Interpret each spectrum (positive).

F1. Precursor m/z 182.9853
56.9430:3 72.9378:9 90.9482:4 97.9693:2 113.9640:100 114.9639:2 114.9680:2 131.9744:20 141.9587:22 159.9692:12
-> Likely inorganic or metal-containing ion. RT 73 s.

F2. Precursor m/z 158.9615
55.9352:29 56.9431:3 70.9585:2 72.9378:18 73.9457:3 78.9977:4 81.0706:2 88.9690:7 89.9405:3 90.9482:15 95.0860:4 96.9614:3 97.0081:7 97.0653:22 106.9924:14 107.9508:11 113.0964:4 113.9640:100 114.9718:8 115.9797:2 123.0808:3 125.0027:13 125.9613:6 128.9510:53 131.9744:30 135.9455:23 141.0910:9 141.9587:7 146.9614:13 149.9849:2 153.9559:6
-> Likely inorganic or metal-containing ion. RT 73 s.

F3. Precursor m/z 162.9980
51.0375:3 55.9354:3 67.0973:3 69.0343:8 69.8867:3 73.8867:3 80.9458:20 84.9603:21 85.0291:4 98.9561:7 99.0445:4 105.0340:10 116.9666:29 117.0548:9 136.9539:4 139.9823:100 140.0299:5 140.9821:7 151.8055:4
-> Likely inorganic or metal-containing ion. RT 74 s.

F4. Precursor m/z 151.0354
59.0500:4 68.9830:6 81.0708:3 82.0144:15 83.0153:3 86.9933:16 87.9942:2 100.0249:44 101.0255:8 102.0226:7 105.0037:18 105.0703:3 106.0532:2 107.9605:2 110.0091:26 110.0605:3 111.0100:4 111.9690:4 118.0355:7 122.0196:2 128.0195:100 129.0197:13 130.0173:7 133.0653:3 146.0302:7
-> Probably not a sample metabolite as such: magnesium adduct ion, MgC5H7N2O2+. RT 75 s.

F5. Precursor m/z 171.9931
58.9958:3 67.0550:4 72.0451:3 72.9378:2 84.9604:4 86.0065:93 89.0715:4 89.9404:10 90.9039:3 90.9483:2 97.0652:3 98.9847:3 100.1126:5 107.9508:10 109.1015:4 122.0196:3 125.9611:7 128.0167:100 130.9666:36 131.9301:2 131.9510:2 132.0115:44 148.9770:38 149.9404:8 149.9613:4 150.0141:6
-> Probably not a sample metabolite as such: iron adduct ion, FeC4H8N2O2+. RT 77 s.

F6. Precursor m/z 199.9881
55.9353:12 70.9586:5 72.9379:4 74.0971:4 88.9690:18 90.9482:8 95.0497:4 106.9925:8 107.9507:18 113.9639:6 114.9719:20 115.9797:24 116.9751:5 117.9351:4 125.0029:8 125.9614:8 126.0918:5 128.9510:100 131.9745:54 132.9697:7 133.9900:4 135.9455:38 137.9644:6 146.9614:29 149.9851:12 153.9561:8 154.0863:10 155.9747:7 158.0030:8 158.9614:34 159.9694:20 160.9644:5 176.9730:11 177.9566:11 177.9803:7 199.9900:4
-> Likely inorganic or metal-containing ion. RT 79 s.

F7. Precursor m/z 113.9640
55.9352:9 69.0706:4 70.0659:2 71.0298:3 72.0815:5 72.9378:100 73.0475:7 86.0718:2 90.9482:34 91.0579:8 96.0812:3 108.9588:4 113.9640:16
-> Probably not a sample metabolite as such: iron adduct ion, FeC2H4NO+. RT 81 s.

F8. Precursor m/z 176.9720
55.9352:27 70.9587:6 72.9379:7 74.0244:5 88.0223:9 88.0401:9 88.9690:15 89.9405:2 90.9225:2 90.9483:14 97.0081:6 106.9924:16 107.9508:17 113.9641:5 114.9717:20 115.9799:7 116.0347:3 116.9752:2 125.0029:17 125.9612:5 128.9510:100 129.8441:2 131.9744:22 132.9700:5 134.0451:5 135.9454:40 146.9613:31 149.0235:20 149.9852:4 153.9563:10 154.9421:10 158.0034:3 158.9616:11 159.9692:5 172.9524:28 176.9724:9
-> Likely inorganic or metal-containing ion. RT 81 s.

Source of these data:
Sample origin: Homo sapiens
Acquired on: Q Exactive
Study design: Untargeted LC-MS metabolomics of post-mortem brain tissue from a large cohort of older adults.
Sample metadata: material: brain tissue
Project: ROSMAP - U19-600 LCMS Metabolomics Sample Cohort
Tags: brain
Accession: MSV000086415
